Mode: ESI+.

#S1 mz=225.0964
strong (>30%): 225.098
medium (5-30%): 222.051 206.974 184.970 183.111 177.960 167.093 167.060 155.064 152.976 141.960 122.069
The ion is C7H14N4NaO3+. This ion alone may not settle the call. RT = 1.3 min

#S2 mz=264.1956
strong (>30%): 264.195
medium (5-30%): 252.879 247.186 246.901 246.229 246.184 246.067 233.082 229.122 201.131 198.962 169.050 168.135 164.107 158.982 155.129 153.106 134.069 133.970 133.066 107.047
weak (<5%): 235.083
Ion C16H26NO2+, likely [M+H]+ of C16H25NO2; structure open. RT = 2.6 min

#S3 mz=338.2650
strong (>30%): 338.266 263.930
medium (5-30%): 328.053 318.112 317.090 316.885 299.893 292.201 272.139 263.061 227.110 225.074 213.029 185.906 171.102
Tentative composition C18H37NNaO3+. This ion alone may not settle the call. RT = 4.8 min

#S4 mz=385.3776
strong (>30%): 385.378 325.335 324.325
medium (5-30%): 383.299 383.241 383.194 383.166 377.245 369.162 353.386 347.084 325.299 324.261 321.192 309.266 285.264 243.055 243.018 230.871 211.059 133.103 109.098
The ion is C23H49N2O2+. This scan alone may not settle the call. RT = 6.5 min

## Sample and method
Organism or sample type: Homo sapiens
Instrument: maXis
Time: Week 7
Method: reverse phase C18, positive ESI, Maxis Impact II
Material: skin swab, lower back
Clinical group: healthy
Data set: Lululemon clothes study
